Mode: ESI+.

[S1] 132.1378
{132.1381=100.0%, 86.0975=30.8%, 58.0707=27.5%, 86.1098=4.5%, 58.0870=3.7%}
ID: The ion is C7H18NO+. A better scan would help confirm this. Eluted at 680 s.

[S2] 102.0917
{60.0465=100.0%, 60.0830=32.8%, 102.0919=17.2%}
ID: Best ion formula, uncertain: C5H12NO+. Much of the strong signal is not assigned to this ion. Eluted at 1104 s.

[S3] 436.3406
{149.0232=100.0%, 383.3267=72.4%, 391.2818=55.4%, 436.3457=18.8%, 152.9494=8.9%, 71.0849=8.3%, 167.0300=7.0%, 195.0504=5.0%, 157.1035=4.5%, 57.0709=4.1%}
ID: Best ion formula, uncertain: C26H46NO4+. (p = 0.51). Eluted at 535 s.
Peak formulas, by exact mass: 57.0709 = C4H9+; 71.0849 = C5H11+; 149.0232 = C8H5O3+; 391.2818 = C24H39O4+ loss of C2H7N; 436.3457 = C26H46NO4+ precursor

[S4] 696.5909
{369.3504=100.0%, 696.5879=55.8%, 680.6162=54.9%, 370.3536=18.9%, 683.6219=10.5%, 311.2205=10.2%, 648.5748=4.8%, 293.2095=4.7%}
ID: Tentatively the lipid CE 18:3;O2 (C45H74O4, [M+NH4]+). (p = 0.69). Eluted at 557 s.
Peak formulas, by exact mass: 293.2095 = C18H29O3+; 311.2205 = C18H31O4+; 369.3504 = C27H45+; 648.5748 = C44H74NO2+ loss of CH4O2; 696.5879 = C45H78NO4+ precursor

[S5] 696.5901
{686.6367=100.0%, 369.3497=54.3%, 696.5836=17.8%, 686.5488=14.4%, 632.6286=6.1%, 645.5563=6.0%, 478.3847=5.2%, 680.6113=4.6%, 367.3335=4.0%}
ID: Best ion formula, uncertain: C45H78NO4+. A better scan would help confirm this. Much of the strong signal is not assigned to this ion. Eluted at 546 s.

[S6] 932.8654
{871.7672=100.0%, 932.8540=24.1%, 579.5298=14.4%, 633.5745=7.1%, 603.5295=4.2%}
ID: Best ion formula, uncertain: C59H114NO6+. Much of the strong signal is not assigned to this ion. Eluted at 657 s.

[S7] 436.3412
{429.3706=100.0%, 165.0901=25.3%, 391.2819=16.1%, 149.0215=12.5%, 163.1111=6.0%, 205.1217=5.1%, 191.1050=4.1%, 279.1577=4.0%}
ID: Best ion formula, uncertain: C26H46NO4+. Much of the strong signal is not assigned to this ion. Eluted at 681 s.

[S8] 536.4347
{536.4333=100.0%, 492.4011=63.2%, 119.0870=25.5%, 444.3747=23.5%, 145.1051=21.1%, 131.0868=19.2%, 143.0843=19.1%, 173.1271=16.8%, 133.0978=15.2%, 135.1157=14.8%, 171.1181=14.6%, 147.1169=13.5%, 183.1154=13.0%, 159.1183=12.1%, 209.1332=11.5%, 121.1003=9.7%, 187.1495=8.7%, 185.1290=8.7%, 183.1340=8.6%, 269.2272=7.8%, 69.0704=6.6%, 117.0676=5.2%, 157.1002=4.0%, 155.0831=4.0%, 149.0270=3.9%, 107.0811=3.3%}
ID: Fragments with one fitting formula: 147.1169 C11H15+, 107.0811 C3H11N2O2+, 69.0704 C5H9+. Eluted at 582 s.

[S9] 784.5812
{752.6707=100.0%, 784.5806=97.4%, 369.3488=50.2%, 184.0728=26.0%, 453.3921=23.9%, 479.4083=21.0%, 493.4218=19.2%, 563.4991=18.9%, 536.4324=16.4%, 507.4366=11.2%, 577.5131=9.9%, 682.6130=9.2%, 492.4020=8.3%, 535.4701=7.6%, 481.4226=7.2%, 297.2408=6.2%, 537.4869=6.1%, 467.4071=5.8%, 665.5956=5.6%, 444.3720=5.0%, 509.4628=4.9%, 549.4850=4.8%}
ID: Best ion formula, uncertain: C44H83NO8P+. (p = 0.74). Eluted at 583 s.
Peak formulas, by exact mass: 184.0728 = C5H15NO4P+; 297.2408 = C18H33O3+; 369.3488 = C27H45+; 453.3921 = C28H53O4+; 467.4071 = C29H55O4+; 479.4083 = C30H55O4+; 481.4226 = C30H57O4+; 492.4020 = C30H54NO4+; 493.4218 = C31H57O4+; 507.4366 = C32H59O4+; 535.4701 = C34H63O4+; 536.4324 = C32H58NO5+; 537.4869 = C34H65O4+; 549.4850 = C35H65O4+; 563.4991 = C36H67O4+; 665.5956 = C42H82O3P+ loss of C2HNO5; 784.5806 = C44H83NO8P+ precursor

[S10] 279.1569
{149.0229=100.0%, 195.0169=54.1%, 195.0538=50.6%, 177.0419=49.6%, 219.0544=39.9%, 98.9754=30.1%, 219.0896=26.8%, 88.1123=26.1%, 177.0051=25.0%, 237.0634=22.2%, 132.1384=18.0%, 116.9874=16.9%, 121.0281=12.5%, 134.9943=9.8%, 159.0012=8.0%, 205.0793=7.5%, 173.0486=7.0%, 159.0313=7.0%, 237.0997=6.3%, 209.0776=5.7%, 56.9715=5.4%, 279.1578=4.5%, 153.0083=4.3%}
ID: C16H23O4+; most likely C16H22O4 as [M+H]+. No structure assigned. Much of the strong signal is not assigned to this ion. Eluted at 681 s.

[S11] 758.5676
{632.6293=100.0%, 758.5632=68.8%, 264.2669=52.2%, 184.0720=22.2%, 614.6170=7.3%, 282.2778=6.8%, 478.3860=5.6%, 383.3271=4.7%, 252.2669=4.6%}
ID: Best ion formula, uncertain: C42H81NO8P+. Eluted at 535 s.

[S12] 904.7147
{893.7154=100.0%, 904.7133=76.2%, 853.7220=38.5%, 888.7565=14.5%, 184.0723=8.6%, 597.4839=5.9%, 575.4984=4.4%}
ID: Best ion formula, uncertain: C54H99NO7P+. A better scan would help confirm this. Eluted at 547 s.

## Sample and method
Species: Homo sapiens
Study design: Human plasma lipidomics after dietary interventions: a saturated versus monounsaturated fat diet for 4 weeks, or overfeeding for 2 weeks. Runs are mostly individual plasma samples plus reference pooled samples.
Material: plasma
Study: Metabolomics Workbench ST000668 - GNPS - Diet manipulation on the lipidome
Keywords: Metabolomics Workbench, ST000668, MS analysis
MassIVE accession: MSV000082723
